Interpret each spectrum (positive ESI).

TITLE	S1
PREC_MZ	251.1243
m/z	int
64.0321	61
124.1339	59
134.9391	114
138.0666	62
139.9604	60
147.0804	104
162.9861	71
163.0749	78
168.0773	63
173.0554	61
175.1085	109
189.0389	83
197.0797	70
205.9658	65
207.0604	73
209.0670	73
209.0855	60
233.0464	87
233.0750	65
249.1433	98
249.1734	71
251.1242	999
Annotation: Ion formula probably C12H20NaO4+. This scan alone may not settle the call. Retention 3.0 min.

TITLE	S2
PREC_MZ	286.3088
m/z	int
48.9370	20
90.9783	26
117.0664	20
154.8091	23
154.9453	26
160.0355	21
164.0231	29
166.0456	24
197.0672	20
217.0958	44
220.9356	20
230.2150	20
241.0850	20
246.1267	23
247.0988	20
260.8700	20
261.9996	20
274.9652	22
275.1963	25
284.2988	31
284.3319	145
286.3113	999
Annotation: Ion formula probably C18H40NO+. This scan alone may not settle the call. Retention 7.1 min.

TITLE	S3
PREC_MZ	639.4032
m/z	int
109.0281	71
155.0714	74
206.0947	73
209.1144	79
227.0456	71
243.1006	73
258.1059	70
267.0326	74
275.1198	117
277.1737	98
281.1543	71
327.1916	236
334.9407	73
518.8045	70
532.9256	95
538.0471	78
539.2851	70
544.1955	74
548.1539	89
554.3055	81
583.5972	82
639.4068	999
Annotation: [M+Na]+ of C33H60O10; a weak lead is Nonoxynol-9, CCCCCCCCCc1ccc(OCCOCCOCCOCCOCCOCCOCCOCCOCCO)cc1 or something close to it. Another ion of the same compound would help confirm this. Retention 6.1 min.
Annotated peaks: 639.4068 = precursor; 539.2851 = C26H44NaO10+ (loss of C7H16); 209.1144 = C10H18NaO3+; 155.0714 = C8H11O3+; 109.0281 = C6H5O2+

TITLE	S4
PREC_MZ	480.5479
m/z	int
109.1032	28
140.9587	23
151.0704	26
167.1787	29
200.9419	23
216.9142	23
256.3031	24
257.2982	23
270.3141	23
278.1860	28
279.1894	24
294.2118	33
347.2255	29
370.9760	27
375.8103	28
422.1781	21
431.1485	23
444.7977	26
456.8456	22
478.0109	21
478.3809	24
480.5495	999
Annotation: Ion formula probably C33H70N+. This scan alone may not settle the call. Retention 10.4 min.

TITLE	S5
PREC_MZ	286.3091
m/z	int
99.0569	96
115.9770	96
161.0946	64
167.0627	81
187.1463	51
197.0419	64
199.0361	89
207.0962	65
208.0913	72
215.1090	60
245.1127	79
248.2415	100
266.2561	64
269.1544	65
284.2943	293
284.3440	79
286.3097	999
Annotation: The ion is C18H40NO+. This scan alone may not settle the call. Retention 8.9 min.

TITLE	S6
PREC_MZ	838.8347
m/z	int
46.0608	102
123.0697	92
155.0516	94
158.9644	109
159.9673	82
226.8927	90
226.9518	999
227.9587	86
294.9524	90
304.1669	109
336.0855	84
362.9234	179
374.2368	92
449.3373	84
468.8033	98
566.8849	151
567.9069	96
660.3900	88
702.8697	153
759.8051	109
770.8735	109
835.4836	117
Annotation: Likely salt cluster ion: C12H8O20F6Na11+. This scan alone may not settle the call. Retention 10.4 min.

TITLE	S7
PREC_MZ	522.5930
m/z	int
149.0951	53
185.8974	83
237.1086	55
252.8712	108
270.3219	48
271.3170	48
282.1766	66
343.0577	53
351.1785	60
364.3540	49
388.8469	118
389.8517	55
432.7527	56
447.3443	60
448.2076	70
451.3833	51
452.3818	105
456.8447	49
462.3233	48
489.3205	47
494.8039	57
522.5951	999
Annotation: Ion formula probably C36H76N+. This scan alone may not settle the call. Retention 10.1 min.

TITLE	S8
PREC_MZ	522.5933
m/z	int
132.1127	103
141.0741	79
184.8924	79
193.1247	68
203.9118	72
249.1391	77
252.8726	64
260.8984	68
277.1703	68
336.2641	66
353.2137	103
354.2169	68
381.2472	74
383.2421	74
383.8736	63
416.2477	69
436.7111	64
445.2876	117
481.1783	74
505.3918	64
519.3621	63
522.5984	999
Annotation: Ion formula probably C36H76N+. This scan alone may not settle the call. Retention 9.6 min.

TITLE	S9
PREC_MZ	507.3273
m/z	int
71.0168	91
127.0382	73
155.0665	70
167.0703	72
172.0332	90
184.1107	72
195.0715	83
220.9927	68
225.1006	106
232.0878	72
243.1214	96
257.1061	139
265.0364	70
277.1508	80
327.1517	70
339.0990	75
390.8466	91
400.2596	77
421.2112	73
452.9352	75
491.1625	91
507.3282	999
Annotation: Ion formula probably C29H47O7+. This scan alone may not settle the call. Retention 6.2 min.

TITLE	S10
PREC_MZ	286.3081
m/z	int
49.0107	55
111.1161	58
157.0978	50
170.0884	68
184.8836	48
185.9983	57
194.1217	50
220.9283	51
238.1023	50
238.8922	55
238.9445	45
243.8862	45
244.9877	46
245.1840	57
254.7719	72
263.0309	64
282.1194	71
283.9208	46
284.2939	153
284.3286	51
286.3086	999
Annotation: The ion is C18H40NO+. This scan alone may not settle the call. Retention 9.5 min.

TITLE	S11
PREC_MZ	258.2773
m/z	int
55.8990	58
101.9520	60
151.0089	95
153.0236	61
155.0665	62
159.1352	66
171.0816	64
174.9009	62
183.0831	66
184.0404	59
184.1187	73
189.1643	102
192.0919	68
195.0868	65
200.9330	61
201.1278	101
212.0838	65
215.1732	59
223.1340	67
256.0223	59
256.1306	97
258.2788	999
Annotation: Ion formula probably C16H36NO+. This scan alone may not settle the call. Retention 5.5 min.

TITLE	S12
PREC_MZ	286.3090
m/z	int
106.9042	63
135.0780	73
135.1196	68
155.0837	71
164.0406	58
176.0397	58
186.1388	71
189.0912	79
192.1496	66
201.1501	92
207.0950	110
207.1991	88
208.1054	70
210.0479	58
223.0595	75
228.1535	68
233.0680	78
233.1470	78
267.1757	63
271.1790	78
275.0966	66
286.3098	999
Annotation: Ion formula probably C18H40NO+. This scan alone may not settle the call. Retention 7.8 min.

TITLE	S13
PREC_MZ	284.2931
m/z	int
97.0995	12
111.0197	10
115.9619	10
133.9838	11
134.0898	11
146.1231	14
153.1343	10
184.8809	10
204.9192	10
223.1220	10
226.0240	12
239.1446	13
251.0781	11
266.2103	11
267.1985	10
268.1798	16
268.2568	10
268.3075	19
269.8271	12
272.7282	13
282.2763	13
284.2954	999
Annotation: Ion formula probably C18H38NO+. This scan alone may not settle the call. Retention 10.1 min.

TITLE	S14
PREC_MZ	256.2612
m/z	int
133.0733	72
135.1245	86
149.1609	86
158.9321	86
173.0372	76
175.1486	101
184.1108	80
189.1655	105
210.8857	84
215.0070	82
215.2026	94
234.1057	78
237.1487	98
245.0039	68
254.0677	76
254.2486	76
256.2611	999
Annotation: Ion formula probably C16H34NO+. May be an in-source fragment. Retention 9.6 min.

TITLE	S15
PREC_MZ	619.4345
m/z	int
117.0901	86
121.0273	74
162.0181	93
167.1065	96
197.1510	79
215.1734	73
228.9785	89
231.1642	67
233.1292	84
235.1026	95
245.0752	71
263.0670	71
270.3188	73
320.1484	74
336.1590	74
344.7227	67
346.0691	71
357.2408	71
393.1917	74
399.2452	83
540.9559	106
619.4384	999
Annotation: Ion formula probably C33H64O8P+. Another ion of the same compound would help confirm this. Retention 7.1 min.

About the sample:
Source: Cyanobacteria
Instrument: maXis
Preparation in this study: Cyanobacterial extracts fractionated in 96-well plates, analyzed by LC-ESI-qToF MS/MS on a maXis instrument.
Method: LC-ESI-qToF MS/MS, maXis
Data set: Cyanobacteria
MassIVE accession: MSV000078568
